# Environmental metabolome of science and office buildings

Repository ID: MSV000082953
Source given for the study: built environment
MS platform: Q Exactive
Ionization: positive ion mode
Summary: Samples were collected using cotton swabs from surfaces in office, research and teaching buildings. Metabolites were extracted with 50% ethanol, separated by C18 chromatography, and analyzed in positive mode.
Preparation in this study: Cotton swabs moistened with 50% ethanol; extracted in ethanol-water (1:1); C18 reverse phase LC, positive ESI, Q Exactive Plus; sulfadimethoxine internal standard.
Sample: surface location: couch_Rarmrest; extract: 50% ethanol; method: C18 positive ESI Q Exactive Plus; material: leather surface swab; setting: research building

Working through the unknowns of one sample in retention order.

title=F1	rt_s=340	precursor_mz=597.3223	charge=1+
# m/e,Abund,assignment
55.0545,2,C4H7+
79.0542,1,C6H7+
83.0854,2,C6H11+
97.1011,6,C7H13+
107.0854,2,C8H11+
125.0959,9,C8H13O+
143.1064,1,C8H15O2+
183.0990,6,C8H16NaO3+
189.1119,6,C9H17O4+
211.0938,14,C9H16NaO4+
227.1274,10,C12H19O4+
249.1096,2,C12H18NaO4+
387.2372,2,C20H35O7+
409.2186,23,C20H34NaO7+
410.2221,3,
437.2138,10,C21H34NaO8+
438.2165,1,
597.3235,100,precursor
Result: Ion formula probably C29H50NaO11+.

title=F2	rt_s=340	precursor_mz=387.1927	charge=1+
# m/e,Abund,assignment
55.0545,31,C4H7+
59.0494,29,C3H7O+
67.0543,10,C5H7+
71.0491,11,C4H7O+
79.0542,16,C6H7+
81.0698,14,C6H9+
83.0490,18,C5H7O+
83.0854,23,C6H11+
93.0698,23,C7H9+
97.1011,66,C7H13+
107.0854,22,C8H11+
125.0959,76,C8H13O+
175.0152,60,
189.1119,47,C9H17O4+
275.0673,16,
331.1299,100,
332.1336,10,
387.1916,14,precursor
Result: Ion formula probably C21H27N2O5+. This scan alone may not settle the call. Estimated probability 0.70.

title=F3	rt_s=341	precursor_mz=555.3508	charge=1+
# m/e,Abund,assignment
55.0545,23,C4H7+
59.0493,22,C3H7O+
67.0543,30,C5H7+
81.0698,24,C6H9+
83.0854,31,C6H11+
95.0854,26,C7H11+
97.1011,69,C7H13+
99.0804,27,C6H11O+
107.0854,31,C8H11+
109.1011,39,C8H13+
125.0960,100,C8H13O+
189.1120,67,C9H17O4+
227.1274,80,C12H19O4+
245.1377,36,C12H21O5+
275.2003,28,C18H27O2+
293.2107,74,C18H29O3+
399.2371,29,C21H35O7+
537.3448,23,
Result: Ion formula probably C30H51O9+. Estimated probability 0.78.

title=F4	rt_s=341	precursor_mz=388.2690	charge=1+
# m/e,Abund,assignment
55.0545,28,C4H7+
59.0494,100,C3H7O+
67.0543,12,C5H7+
79.0542,12,C6H7+
81.0698,17,C6H9+
83.0490,11,C5H7O+
83.0854,22,C6H11+
91.0541,14,C7H7+
93.0698,79,C7H9+
97.1011,52,C7H13+
107.0854,24,C8H11+
111.0804,24,C7H11O+
125.0960,60,C8H13O+
126.0995,13,
175.0152,11,
189.1120,40,C9H17O4+
284.2580,15,C17H34NO2+
332.1334,20,
Result: Ion C20H38NO6+, likely [M+NH4]+ of C20H34O6; structure open. Estimated probability 0.81.

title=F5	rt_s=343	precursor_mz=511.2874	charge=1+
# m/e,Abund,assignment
81.0698,2,C6H9+
83.0490,2,C5H7O+
93.0699,2,C7H9+
95.0854,2,C7H11+
97.0646,2,C6H9O+
99.0440,2,C5H7O2+
107.0854,2,C8H11+
109.1012,2,C8H13+
125.0959,3,C8H13O+
127.1117,2,C8H15O+
135.1166,4,C10H15+
153.1269,3,C10H17O+
163.1117,2,C11H15O+
217.1429,4,C11H21O4+
239.1250,18,C11H20NaO4+
273.1692,3,C14H25O5+
295.1511,17,C14H24NaO5+
511.2867,100,precursor
Result: Ion formula probably C25H44NaO9+.

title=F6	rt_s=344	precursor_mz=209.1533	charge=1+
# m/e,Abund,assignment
55.0181,12,C3H3O+
71.0491,6,C4H7O+
84.9595,4,
93.0698,6,C7H9+
95.0854,5,C7H11+
99.0440,7,C5H7O2+
107.0853,5,C8H11+
121.0647,7,C8H9O+
121.1010,4,C9H13+
123.0803,10,C8H11O+
133.1010,6,C10H13+
149.0595,10,
151.1115,8,C10H15O+
177.0544,17,
191.0700,8,
191.1065,4,
191.1428,5,C13H19O+
209.1533,100,precursor
Result: Composition C13H21O2+; not identified further. Estimated probability 1.00.

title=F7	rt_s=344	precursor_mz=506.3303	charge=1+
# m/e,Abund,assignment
81.0698,16,C6H9+
93.0698,16,C7H9+
95.0853,16,C7H11+
97.0648,16,C6H9O+
107.0854,19,C8H11+
109.1010,19,C8H13+
125.0959,17,C8H13O+
135.1166,49,C10H15+
153.1272,33,C10H17O+
163.1115,17,C11H15O+
217.1430,67,C11H21O4+
255.1587,83,C14H23O4+
273.1691,100,C14H25O5+
317.1716,56,
318.1757,19,
453.2853,23,
471.2951,45,
487.3427,25,
Result: Ion formula probably C23H49NNaO9+. This ion alone may not settle the call. Estimated probability 0.63.

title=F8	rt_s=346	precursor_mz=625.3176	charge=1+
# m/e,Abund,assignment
55.0544,1,
83.0854,1,C6H11+
97.1010,5,C7H13+
107.0853,1,C8H11+
125.0959,8,C8H13O+
153.0905,1,
171.1013,1,C9H15O3+
189.1118,6,C9H17O4+
193.0836,1,
211.0937,27,C9H16NaO4+
212.0971,1,
227.1273,13,C12H19O4+
228.1308,1,
249.1092,1,C12H18NaO4+
415.2315,1,C21H35O8+
437.2137,32,C21H34NaO8+
438.2169,4,
625.3177,100,precursor
Result: Ion formula probably C30H50NaO12+.

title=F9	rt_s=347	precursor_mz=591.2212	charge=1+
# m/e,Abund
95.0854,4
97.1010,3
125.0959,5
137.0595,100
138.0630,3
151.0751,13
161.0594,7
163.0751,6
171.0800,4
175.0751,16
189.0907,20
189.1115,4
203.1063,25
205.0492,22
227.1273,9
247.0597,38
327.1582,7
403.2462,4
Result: Formula candidates: C33H35O10+ 0.70. Top candidate: [M+H]+ of C33H34O10. Assuming C33H35O10+: fragments: 327.1582 C20H23O4+, 247.0597 C13H11O5+, 227.1273 C12H19O4+, 205.0492 C11H9O4+, 203.1063 C13H15O2+, 189.0907 C12H13O2+, 175.0751 C11H11O2+, 171.0800 C12H11O+, 163.0751 C10H11O2+, 161.0594 C10H9O2+, 151.0751 C9H11O2+, 137.0595 C8H9O2+, 125.0959 C8H13O+.

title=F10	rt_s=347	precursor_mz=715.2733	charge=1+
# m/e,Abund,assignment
117.0331,2,
137.0596,27,C8H9O2+
145.0282,26,C9H5O2+
149.0595,2,
151.0751,4,C9H11O2+
163.0750,4,
175.0751,3,
177.0544,100,C10H9O3+
178.0576,5,
186.0549,4,
189.0908,5,C12H13O2+
203.1064,9,C13H15O2+
227.1268,2,
247.0597,4,
295.1324,2,
311.0909,3,
327.1585,3,
353.1020,3,
Result: Ion formula probably C40H43O12+. Estimated probability 0.88.

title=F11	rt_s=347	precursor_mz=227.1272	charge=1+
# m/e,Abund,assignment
55.0545,8,C4H7+
67.0542,11,C5H7+
81.0698,10,C6H9+
83.0854,11,C6H11+
93.0698,8,C7H9+
95.0854,13,C7H11+
97.1011,26,C7H13+
100.1120,11,
107.0854,13,C8H11+
109.1011,26,C8H13+
123.0803,10,C8H11O+
125.0959,38,C8H13O+
127.1115,8,C8H15O+
133.1009,6,C10H13+
151.1115,11,C10H15O+
189.1119,23,C9H17O4+
209.1514,12,
227.1273,100,precursor
Result: Ion C12H19O4+, likely [M+H]+ of C12H18O4; structure open. Estimated probability 0.74.

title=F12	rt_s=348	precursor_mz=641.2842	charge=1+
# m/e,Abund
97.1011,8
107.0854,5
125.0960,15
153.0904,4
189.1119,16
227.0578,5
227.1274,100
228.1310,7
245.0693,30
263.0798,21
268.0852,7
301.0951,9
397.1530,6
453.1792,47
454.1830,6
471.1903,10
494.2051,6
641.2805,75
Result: Fragments with one fitting formula: 125.0960 C8H13O+, 97.1011 C7H13+.

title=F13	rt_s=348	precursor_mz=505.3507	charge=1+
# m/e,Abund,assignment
69.0700,2,C5H9+
81.0698,2,C6H9+
93.0699,2,C7H9+
95.0854,2,C7H11+
97.0648,2,C6H9O+
107.0854,3,C8H11+
109.1011,2,C8H13+
125.0960,2,C8H13O+
135.1167,7,C10H15+
153.1272,6,C10H17O+
217.1430,9,C11H21O4+
255.1588,18,C14H23O4+
273.1691,7,C14H25O5+
317.1720,4,
453.2840,5,
471.2946,11,
487.3413,6,C30H47O5+
505.3497,100,precursor
Result: Ion formula probably C30H49O6+. This ion alone may not settle the call. Estimated probability 0.73.

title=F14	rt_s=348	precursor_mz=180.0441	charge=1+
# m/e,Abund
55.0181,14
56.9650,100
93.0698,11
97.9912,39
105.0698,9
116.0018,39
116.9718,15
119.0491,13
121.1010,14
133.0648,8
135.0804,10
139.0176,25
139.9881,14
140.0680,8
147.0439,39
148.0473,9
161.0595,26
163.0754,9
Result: Fragments with one fitting formula: 105.0698 C8H9+, 55.0181 C3H3O+.

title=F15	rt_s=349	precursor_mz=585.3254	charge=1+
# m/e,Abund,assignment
55.0545,17,C4H7+
67.0543,14,C5H7+
81.0698,10,C6H9+
83.0854,23,C6H11+
97.1011,71,C7H13+
107.0854,20,C8H11+
125.0959,98,C8H13O+
135.0802,12,C9H11O+
153.0908,40,C9H13O2+
171.1013,18,C9H15O3+
189.1119,100,C9H17O4+
227.1274,71,C12H19O4+
245.1378,19,C12H21O5+
379.2111,17,C21H31O6+
397.2214,60,C21H33O7+
549.3054,11,C30H45O9+
567.3145,17,C30H47O10+
585.3236,33,precursor
Result: Ion formula probably C30H49O11+.

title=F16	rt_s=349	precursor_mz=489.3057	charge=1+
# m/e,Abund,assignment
69.0699,14,C5H9+
81.0698,10,C6H9+
93.0697,12,C7H9+
95.0854,12,C7H11+
97.0647,12,C6H9O+
107.0854,14,C8H11+
109.1010,7,C8H13+
135.1167,52,C10H15+
153.1272,37,C10H17O+
163.1115,9,C11H15O+
199.1325,7,C11H19O3+
217.1432,64,C11H21O4+
255.1588,100,C14H23O4+
256.1623,9,
273.1694,39,C14H25O5+
453.2840,22,C25H41O7+
471.2944,50,C25H43O8+
472.2982,7,
Result: Ion formula probably C25H45O9+.

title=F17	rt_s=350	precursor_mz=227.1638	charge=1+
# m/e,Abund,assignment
67.0543,30,C5H7+
71.0492,28,C4H7O+
81.0698,33,C6H9+
83.0854,38,C6H11+
95.0855,55,C7H11+
97.1011,48,C7H13+
99.0440,25,C5H7O2+
100.1120,54,
107.0854,34,C8H11+
109.1011,100,C8H13+
123.0803,48,C8H11O+
125.0960,71,C8H13O+
127.1117,36,C8H15O+
133.1010,25,C10H13+
151.1116,47,C10H15O+
175.1479,25,
189.1119,35,
209.1516,50,
Result: Ion C13H23O3+, likely [M+H]+ of C13H22O3; structure open. Estimated probability 0.89.

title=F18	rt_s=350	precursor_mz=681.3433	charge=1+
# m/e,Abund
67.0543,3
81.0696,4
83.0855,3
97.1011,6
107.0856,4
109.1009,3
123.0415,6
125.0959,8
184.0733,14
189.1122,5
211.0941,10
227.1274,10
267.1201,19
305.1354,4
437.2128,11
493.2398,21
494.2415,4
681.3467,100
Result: Fragments with one fitting formula: 125.0959 C8H13O+, 109.1009 C8H13+, 107.0856 C8H11+, 97.1011 C7H13+, 83.0855 C6H11+, 81.0696 C6H9+, 67.0543 C5H7+.

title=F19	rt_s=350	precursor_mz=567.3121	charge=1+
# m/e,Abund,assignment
67.0542,5,C5H7+
81.0698,4,C6H9+
83.0854,5,C6H11+
95.0854,6,C7H11+
97.1011,10,C7H13+
107.0854,6,C8H11+
109.1012,5,C8H13+
125.0960,16,C8H13O+
153.0909,25,C9H13O2+
181.0837,4,C8H14NaO3+
189.1119,14,C9H17O4+
227.1273,12,C12H19O4+
379.2092,19,C19H32NaO6+
393.2247,4,C20H34NaO6+
407.2010,6,
409.2183,8,C20H34NaO7+
549.2993,4,
567.3101,100,precursor
Result: Ion formula probably C28H48NaO10+. This ion alone may not settle the call. Estimated probability 0.53.

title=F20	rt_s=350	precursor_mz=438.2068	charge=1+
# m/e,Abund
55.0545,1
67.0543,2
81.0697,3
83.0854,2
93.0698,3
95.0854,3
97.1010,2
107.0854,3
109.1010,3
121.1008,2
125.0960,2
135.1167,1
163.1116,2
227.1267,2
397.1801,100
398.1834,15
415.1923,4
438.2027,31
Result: Formula candidates: C29H28NO3+ 0.09.

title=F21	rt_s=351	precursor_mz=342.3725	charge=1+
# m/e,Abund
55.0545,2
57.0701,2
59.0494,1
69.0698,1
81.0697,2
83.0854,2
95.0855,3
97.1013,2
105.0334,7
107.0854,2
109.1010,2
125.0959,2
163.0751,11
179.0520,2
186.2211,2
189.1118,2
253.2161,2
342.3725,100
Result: Ion formula probably C22H48NO+.

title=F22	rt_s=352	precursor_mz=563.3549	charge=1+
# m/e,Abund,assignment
67.0544,4,C5H7+
81.0698,3,C6H9+
83.0855,4,C6H11+
93.0697,3,C7H9+
95.0854,8,C7H11+
97.1011,5,C7H13+
107.0854,5,C8H11+
109.1010,6,C8H13+
125.0959,10,C8H13O+
189.1119,8,C9H17O4+
227.1272,7,C12H19O4+
363.2131,6,C19H32NaO5+
385.2216,4,C20H33O7+
421.2557,11,C22H38NaO6+
447.2719,16,C24H40NaO6+
505.3137,10,
527.3190,3,
563.3568,100,precursor
Result: Ion formula probably C30H52NaO8+. Estimated probability 0.59.

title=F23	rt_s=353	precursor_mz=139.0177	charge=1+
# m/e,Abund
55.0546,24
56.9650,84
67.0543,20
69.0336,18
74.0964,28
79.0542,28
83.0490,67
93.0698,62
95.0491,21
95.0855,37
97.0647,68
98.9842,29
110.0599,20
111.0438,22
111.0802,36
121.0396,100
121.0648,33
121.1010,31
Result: Fragments with one fitting formula: 55.0546 C4H7+.

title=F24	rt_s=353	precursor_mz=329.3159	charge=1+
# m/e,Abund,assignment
81.0698,1,
95.0854,2,
98.9841,10,
174.9919,1,
268.2631,100,C17H34NO+
269.2665,11,
329.3157,16,precursor
Result: Tentatively N,N-dimethyl-3-(tetradecanoylamino)propan-1-amine oxide, CCCCCCCCCCCCCC(=O)NCCC[N+](C)(C)[O-] or a related isomer (C19H40N2O2, [M+H]+). Class: Fatty Acyls. Estimated probability 0.57.
Ranked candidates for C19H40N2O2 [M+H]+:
- N,N-dimethyl-3-(tetradecanoylamino)propan-1-amine oxide, CCCCCCCCCCCCCC(=O)NCCC[N+](C)(C)[O-] 0.57
- none of these 0.43

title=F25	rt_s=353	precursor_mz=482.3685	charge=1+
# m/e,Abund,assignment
57.0337,100,C3H5O+
58.0371,2,
59.0493,28,C3H7O+
69.0699,2,
81.0699,7,C6H9+
95.0854,2,
97.0647,3,
99.0803,25,C6H11O+
101.0960,7,C6H13O+
107.0855,2,
115.0753,16,C6H11O2+
117.0908,8,C6H13O2+
157.1221,51,C9H17O2+
158.1261,2,
175.1328,4,C9H19O3+
215.1638,5,C12H23O3+
233.1743,2,
465.3427,4,
Result: Ion C24H52NO8+, likely [M+NH4]+ of C24H48O8; structure open. Estimated probability 0.88.
Ranked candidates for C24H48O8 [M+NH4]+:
- C=CCOCC(C)OCC(C)OCC(C)OCC(C)OCC(C)OCC(C)OCC(C)O (in silico) 0.22
- none of these 0.78
